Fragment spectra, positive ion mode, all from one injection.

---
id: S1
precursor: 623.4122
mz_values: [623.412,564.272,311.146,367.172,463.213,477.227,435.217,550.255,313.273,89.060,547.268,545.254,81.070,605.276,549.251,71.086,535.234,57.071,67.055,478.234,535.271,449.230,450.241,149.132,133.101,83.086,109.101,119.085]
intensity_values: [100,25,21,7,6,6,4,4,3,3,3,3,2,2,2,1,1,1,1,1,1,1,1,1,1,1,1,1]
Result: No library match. Formula: undetermined. Fragments with one fitting formula: 89.060 C4H9O2+, 81.070 C6H9+. RT = 691 s

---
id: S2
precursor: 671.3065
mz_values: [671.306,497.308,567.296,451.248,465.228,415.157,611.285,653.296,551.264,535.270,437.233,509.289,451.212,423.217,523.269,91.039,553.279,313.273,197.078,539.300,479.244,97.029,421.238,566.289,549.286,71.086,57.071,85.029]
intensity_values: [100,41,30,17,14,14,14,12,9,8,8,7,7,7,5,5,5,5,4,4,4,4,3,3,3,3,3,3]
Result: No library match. Formula: undetermined. Fragments with one fitting formula: 97.029 C5H5O2+, 91.039 C3H7O3+, 85.029 C4H5O2+, 71.086 C5H11+. RT = 656 s

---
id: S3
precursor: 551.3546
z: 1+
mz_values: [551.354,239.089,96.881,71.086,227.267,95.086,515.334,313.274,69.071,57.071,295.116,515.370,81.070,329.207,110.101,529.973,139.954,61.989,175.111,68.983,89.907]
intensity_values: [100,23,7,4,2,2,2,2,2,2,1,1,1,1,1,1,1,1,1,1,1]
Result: Likely formula C29H52O8 ([M+Na]+, ion C29H52NaO8+). Another ion of the same compound would help confirm this. RT = 681 s

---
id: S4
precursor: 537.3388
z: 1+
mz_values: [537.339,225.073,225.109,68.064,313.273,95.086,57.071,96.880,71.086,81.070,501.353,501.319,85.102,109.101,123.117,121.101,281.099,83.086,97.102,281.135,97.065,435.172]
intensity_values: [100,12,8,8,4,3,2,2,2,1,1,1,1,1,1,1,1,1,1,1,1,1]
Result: Best ion formula, uncertain: C28H50NaO8+. Another ion of the same compound would help confirm this. RT = 675 s

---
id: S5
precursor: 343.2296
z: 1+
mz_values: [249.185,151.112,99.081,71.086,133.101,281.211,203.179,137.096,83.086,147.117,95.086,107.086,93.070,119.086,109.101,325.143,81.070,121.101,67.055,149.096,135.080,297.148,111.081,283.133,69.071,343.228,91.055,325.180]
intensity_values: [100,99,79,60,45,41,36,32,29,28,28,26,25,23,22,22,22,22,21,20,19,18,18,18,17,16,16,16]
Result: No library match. Formula: undetermined. Fragments with one fitting formula: 151.112 C10H15O+, 137.096 C9H13O+, 133.101 C10H13+, 99.081 C6H11O+, 83.086 C6H11+. RT = 417 s

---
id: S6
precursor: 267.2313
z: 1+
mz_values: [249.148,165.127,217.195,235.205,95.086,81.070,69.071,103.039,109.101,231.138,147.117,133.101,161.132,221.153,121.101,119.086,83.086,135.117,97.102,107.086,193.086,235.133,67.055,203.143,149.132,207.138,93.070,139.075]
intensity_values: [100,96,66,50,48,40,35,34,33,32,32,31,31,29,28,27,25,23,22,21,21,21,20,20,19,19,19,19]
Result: Composition C17H31O2+; not identified further. RT = 443 s

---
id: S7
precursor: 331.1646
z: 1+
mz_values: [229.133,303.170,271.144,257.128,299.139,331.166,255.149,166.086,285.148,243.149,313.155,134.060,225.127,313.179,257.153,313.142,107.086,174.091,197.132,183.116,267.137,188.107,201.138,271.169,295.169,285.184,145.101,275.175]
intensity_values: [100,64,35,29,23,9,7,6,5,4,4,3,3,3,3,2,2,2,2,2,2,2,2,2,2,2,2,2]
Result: Likely formula C18H22N2O4 ([M+H]+, ion C18H23N2O4+). RT = 390 s.
Candidates for C18H22N2O4 [M+H]+, with the chance of each: 0.30 CCC1=C(C)C(=O)NC1=Cc1[nH]c(C=O)c(CCC(=O)OC)c1C; 0.05 CCC1=C(C)C(=Cc2[nH]c(C=O)c(CCC(=O)OC)c2C)NC1=O; 0.65 not listed

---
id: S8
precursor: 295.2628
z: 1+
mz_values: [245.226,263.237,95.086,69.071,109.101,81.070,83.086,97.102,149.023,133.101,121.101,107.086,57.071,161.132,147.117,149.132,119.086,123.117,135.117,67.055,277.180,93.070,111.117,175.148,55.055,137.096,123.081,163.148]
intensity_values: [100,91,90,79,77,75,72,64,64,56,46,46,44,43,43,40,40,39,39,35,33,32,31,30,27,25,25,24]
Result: A weak lead: FA 18:1;O methyl ester, C19H36O3, [M+H-H2O]+. RT = 500 s

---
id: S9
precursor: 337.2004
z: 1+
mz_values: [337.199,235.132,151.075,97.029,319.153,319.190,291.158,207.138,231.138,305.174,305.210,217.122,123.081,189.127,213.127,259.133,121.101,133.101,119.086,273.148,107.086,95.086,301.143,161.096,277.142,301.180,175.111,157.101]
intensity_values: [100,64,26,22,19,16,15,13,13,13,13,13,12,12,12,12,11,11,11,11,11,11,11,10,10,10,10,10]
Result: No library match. Formula: undetermined. Neutral losses: H2O to 319.190, 2 H2O to 301.180. Fragments with one fitting formula: 133.101 C10H13+, 123.081 C8H11O+, 121.101 C9H13+, 119.086 C9H11+, 97.029 C5H5O2+. RT = 419 s

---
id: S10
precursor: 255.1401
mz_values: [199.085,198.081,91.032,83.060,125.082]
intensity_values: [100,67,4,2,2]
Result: Composition C14H21O4+; not identified further. What was isolated is the M+2 isotope of that ion. RT = 397 s

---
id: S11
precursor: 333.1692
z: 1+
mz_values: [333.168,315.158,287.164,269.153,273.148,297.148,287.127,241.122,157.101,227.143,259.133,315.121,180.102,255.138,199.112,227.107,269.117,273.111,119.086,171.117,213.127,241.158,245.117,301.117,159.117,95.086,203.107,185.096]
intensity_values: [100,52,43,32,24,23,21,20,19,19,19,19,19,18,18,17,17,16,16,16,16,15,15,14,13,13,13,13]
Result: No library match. Formula: undetermined. Neutral losses: 2 H2O to 297.148, CH2O2 to 287.164, C2H6O to 287.127, CH2O2 + H2O to 269.153. Fragments with one fitting formula: 159.117 C12H15+, 157.101 C12H13+, 119.086 C9H11+, 95.086 C7H11+. RT = 358 s

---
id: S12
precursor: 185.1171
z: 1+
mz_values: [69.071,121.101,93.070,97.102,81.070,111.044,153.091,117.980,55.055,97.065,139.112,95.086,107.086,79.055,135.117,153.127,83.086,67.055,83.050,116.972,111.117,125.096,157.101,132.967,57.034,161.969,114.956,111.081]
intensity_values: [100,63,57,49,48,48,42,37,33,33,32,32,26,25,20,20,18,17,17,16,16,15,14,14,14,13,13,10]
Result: Likely formula C10H16O3 ([M+H]+, ion C10H17O3+). RT = 432 s.
Candidates, with the chance of each: 0.18 Sebacic acid, O=C(O)CCCCCCCCC(=O)O as [M+H-H2O]+; 0.03 oxacycloundecane-2,11-dione, O=C1CCCCCCCCC(=O)O1 as [M+H]+; 0.79 not listed

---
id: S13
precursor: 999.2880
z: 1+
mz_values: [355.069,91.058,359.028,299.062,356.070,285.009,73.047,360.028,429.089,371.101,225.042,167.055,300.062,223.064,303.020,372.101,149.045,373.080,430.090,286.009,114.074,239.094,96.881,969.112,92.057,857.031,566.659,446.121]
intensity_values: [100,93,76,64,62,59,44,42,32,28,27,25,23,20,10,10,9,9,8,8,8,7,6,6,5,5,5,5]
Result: Likely siloxane background ion. RT = 747 s

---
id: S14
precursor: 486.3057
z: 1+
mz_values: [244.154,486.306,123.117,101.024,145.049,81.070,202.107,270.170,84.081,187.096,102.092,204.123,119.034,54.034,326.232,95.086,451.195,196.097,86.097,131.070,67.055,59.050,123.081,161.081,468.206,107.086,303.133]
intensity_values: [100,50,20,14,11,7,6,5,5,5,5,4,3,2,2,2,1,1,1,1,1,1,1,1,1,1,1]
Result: Best ion formula, uncertain: C25H44NO8+. RT = 365 s.
Candidates for C25H43NO8 [M+H]+, with the chance of each: 0.11 CC(C)OC(=O)CCC(=O)OCCN1C(C)(C)CC(OC(=O)CCC(=O)OC(C)C)CC1(C)C (in silico); 0.89 not listed

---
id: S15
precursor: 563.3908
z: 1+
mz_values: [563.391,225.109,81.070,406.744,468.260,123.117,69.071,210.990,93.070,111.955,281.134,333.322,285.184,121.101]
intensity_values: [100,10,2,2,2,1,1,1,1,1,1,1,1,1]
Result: Likely formula C31H56O7 ([M+Na]+, ion C31H56NaO7+). Another ion of the same compound would help confirm this. RT = 710 s

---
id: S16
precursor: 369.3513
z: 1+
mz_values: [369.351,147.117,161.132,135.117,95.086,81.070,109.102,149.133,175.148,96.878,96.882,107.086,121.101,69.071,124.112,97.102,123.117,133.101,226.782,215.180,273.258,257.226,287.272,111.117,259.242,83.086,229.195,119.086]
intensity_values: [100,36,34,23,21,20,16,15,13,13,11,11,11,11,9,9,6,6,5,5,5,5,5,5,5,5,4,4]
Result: Tentatively 5-beta-cholestan-3-beta,6-beta-diol, CC(C)CCCC(C)C1CCC2C3CC(O)C4CC(O)CCC4(C)C3CCC12C or a related isomer (C27H48O2, [M+H-2H2O]+). Class: Steroids and steroid derivatives. RT = 736 s

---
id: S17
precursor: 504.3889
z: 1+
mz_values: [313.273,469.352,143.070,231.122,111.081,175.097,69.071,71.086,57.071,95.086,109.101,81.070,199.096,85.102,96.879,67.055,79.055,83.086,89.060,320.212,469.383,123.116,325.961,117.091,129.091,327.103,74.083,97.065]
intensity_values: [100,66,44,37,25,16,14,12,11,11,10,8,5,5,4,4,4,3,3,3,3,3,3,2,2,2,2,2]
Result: Composition C27H54NO7+; not identified further. Class: Glycerolipids. RT = 692 s

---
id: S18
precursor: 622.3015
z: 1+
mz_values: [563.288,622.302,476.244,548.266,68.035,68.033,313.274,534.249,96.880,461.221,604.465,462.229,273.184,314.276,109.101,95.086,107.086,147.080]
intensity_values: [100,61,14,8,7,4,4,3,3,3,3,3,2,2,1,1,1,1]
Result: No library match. Formula candidates: C30H49NNaO9S+ (score 0.25, explains 73%); C35H44NO9+ (score 0.08, explains 69%). RT = 666 s

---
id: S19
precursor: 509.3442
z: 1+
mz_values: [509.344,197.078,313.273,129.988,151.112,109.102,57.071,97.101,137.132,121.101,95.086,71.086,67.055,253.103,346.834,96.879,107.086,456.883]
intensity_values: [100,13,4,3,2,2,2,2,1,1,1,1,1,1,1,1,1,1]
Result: Best ion formula, uncertain: C27H50NaO7+. RT = 694 s

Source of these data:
Source given for the study: environmental samples
Study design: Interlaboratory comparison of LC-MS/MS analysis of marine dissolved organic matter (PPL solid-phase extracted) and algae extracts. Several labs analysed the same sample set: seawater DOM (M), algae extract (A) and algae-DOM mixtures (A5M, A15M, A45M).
Extract: PPL solid-phase extraction
Material: algae extract 45% in marine DOM
Method: laboratory 9
Data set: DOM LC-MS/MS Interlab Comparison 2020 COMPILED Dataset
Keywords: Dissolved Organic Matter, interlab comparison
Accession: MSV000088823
